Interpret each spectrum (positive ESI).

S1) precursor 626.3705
107.048, 30% C7H7O+ | 171.115, 12% C13H15+ | 177.125, 52% C12H17O+ | 225.125, 12% C16H17O+ | 239.106, 7% C16H15O2+
239.179, 6% C18H23+ | 249.162, 11% C19H21+ | 253.123, 9% C17H17O2+ | 267.173, 49% C19H23O+ | 277.160, 18% C20H21O+
295.169, 100% C20H23O2+ | 296.167, 10% | 313.179, 17% C20H25O3+ | 355.188, 8% C22H27O4+
ID: Likely formula C36H48O8 ([M+NH4]+, ion C36H52NO8+). This scan alone may not settle the call. (p = 0.81). Observed at 735 s.

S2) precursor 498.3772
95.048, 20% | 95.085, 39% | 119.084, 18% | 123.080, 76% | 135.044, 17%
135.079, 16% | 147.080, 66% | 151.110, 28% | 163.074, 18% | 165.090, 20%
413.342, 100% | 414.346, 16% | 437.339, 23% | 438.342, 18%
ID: No formula scored well. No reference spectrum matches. Observed at 737 s.

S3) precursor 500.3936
95.085, 16% C7H11+ | 97.101, 10% C7H13+ | 109.100, 13% C8H13+ | 111.115, 7% C8H15+ | 123.116, 9% C9H15+
137.059, 10% C8H9O2+ | 137.131, 9% C10H17+ | 155.070, 100% C8H11O3+ | 165.090, 8% C10H13O2+ | 183.101, 56% C10H15O3+
249.256, 27% C18H33+ | 277.288, 33% C20H37+ | 423.363, 8% | 431.352, 29%
ID: Likely formula C28H50O6 ([M+NH4]+, ion C28H54NO6+). (p = 0.82). Observed at 738 s.
Structure candidates for C28H50O6 [M+NH4]+, most likely first: CCCCCCCCCCCCCCCC(O)CC1CC(O)CC2(CC3OC(=O)CCC3O2)O1: 0.11; something else: 0.89

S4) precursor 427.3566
95.085, 9% C7H11+ | 109.101, 8% C8H13+ | 121.101, 6% | 133.100, 5% | 135.116, 7% C10H15+
147.115, 7% C11H15+ | 159.116, 7% C12H15+ | 279.210, 6% | 297.220, 8% C21H29O+ | 367.300, 7% C26H39O+ loss of C3H8O
391.335, 18% C29H43+ loss of 2 H2O | 409.345, 51% C29H45O+ loss of H2O | 410.348, 11% | 427.357, 100% C29H47O2+ precursor
ID: Composition C29H47O2+; not identified further. This scan alone may not settle the call. (p = 0.95). Observed at 740 s.

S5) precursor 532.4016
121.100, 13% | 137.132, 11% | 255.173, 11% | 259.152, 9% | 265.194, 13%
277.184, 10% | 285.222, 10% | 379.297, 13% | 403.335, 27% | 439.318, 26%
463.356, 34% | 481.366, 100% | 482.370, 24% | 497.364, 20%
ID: Likely formula C32H50O5 ([M+NH4]+, ion C32H54NO5+). Observed at 741 s.

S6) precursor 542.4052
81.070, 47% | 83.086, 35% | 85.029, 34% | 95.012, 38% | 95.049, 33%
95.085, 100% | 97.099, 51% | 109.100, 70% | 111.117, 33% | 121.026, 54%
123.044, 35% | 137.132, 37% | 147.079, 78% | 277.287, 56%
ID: Ranked ion formulas (unconfirmed): C30H56NO7+ (91% of fragment height). Under C30H56NO7+: fragments: 277.287 C20H37+, 147.079 C10H11O+, 137.132 C10H17+, 123.044 C7H7O2+, 121.026 C7H5O2+, 111.117 C8H15+, 109.100 C8H13+, 97.099 C7H13+, 95.085 C7H11+, 95.049 C6H7O+, 95.012 C5H3O2+, 85.029 C4H5O2+, 83.086 C6H11+, 81.070 C6H9+. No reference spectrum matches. Observed at 742 s.

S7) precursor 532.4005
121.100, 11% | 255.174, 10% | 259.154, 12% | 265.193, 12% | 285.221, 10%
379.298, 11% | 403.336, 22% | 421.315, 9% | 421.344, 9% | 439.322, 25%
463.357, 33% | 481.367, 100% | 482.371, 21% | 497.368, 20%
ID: Likely formula C32H50O5 ([M+NH4]+, ion C32H54NO5+). Observed at 742 s.

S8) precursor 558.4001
81.070, 49% C6H9+ | 83.085, 38% C6H11+ | 85.028, 33% C4H5O2+ | 95.012, 22% C5H3O2+ | 95.085, 100% C7H11+
97.100, 57% C7H13+ | 109.100, 65% C8H13+ | 111.116, 28% C8H15+ | 121.028, 32% C7H5O2+ | 121.100, 20%
123.116, 36% C9H15+ | 137.132, 30% C10H17+ | 139.037, 21% C7H7O3+ | 277.289, 43% C20H37+
ID: Tentative composition C30H56NO8+. (p = 0.72). Observed at 745 s.

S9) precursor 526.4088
81.071, 19% C6H9+ | 95.049, 53% C6H7O+ | 95.085, 30% C7H11+ | 107.050, 30% C7H7O+ | 109.100, 26% C8H13+
123.043, 60% C7H7O2+ | 123.116, 24% C9H15+ | 135.080, 68% C9H11O+ | 147.081, 21% C10H11O+ | 163.074, 100% C10H11O2+
181.086, 25% C10H13O3+ | 399.321, 46% C27H43O2+ | 439.359, 45% | 457.370, 65%
ID: Likely formula C30H52O6 ([M+NH4]+, ion C30H56NO6+). This scan alone may not settle the call. (p = 0.84). Observed at 746 s.

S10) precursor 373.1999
109.101, 7% C8H13+ | 123.081, 7% C8H11O+ | 149.095, 6% C10H13O+ | 189.127, 6% C13H17O+ | 199.112, 13% C14H15O+
217.121, 38% C14H17O2+ | 253.122, 5% C17H17O2+ | 267.175, 5% C19H23O+ | 277.158, 5% C20H21O+ loss of C2H8O4 | 295.168, 41% C20H23O2+ loss of C2H6O3
296.171, 5% | 313.178, 100% C20H25O3+ loss of C2H4O2 | 314.181, 16% | 355.189, 10% C22H27O4+ loss of H2O
ID: Tentative composition C22H29O5+. (p = 0.55). Observed at 747 s.

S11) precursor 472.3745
123.116, 17% C9H15+ | 183.115, 25% C14H15+ | 196.071, 17% | 213.074, 42% | 243.173, 50% C17H23O+
255.171, 27% | 269.190, 23% C19H25O+ | 281.225, 28% C21H29+ | 293.226, 44% | 325.309, 45% C21H41O2+
421.341, 21% | 437.341, 70% C30H45O2+ loss of H2O + NH3 | 455.348, 100% C30H47O3+ loss of NH3 | 472.375, 67% C30H50NO3+ precursor
ID: Likely formula C30H46O3 ([M+NH4]+, ion C30H50NO3+). This scan alone may not settle the call. (p = 0.79). Observed at 755 s.

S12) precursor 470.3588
95.085, 16% C7H11+ | 109.101, 5% C8H13+ | 123.079, 23% C8H11O+ | 137.093, 7% | 141.090, 11% C8H13O2+
177.052, 14% | 179.145, 6% | 195.065, 9% | 207.140, 6% | 347.290, 5% C23H39O2+
435.312, 4% | 443.350, 15% C29H47O3+ loss of HCN | 453.337, 100% C30H45O3+ loss of NH3 | 454.335, 25% C29H44NO3+ loss of CH4
ID: Composition C30H48NO3+; not identified further. This scan alone may not settle the call. (p = 0.92). Observed at 762 s.

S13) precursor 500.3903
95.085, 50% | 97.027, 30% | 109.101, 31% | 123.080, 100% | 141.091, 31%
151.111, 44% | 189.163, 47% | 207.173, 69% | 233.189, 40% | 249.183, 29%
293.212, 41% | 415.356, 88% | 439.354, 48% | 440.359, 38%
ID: No formula scored well. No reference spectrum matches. Observed at 767 s.

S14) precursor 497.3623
95.084, 2% | 149.130, 2% | 177.162, 4% | 189.161, 2% | 191.178, 3%
419.324, 3% | 437.341, 100% C30H45O2+ loss of C2H4O2 | 438.343, 20% | 439.357, 5% C30H47O2+ loss of C2H2O2 | 457.364, 5%
479.352, 2% | 497.362, 65% C32H49O4+ precursor
ID: Composition C32H49O4+; not identified further. This scan alone may not settle the call. (p = 0.94). Observed at 767 s.

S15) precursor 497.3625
95.086, 2% | 147.078, 2% | 177.163, 4% C13H21+ | 189.164, 3% | 191.178, 2%
419.333, 2% | 437.341, 100% C30H45O2+ loss of C2H4O2 | 438.344, 20% | 439.360, 5% C30H47O2+ loss of C2H2O2 | 457.367, 6%
479.357, 2% | 497.363, 63% C32H49O4+ precursor
ID: Composition C32H49O4+; not identified further. This scan alone may not settle the call. (p = 0.95). Observed at 768 s.

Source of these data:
Species: Euphorbia milii
Mass spectrometer: Maxis II q-TOF
Preparation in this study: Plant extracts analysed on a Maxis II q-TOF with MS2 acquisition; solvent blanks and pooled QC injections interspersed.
Study: Various plant parts
Tags: Euphorbia, LC-MS
Repository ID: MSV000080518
